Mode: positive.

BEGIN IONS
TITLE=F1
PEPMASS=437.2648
127.0500 100 C5H7N2O2+
437.2695 37 precursor
417.0964 36
177.0557 21 C10H9O3+
399.0896 21
323.0594 17
435.1056 17
124.0380 14
271.0593 14
435.2437 14
81.0446 13 C4H5N2+
418.1044 12
147.1168 11 C11H15+
311.0521 11
107.0531 9
145.0996 9
145.0297 8 C9H5O2+
402.0809 8
END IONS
Best ion formula, uncertain: C23H37N2O6+. This scan alone may not settle the call. Observed at 247 s.

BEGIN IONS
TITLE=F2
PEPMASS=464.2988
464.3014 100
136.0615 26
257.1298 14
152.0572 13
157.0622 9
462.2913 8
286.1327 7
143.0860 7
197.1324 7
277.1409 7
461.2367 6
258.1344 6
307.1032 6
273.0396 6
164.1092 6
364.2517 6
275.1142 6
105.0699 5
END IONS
By mass alone: 143.0860 C11H11+, 105.0699 C8H9+. Observed at 255 s.

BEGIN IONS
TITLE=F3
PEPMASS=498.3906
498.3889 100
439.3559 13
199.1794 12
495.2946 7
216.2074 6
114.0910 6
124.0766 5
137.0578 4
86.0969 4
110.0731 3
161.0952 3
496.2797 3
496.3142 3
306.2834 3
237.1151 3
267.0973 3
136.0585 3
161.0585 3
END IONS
By mass alone: 124.0766 C7H10NO+, 86.0969 C5H12N+. Often a marker: 86.0969 (leucine or isoleucine immonium); isomers are possible. Observed at 251 s.

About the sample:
Source: Rhinoceros unicornis
Acquired on: maXis
Study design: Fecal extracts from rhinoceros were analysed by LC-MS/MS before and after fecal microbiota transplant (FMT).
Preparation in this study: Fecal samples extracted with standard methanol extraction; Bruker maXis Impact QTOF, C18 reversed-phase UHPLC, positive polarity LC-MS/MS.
Extract: methanol
Material: feces
Method: maXis C18 UHPLC positive
Dataset: SD Zoo - Rhino FMT - Maxis
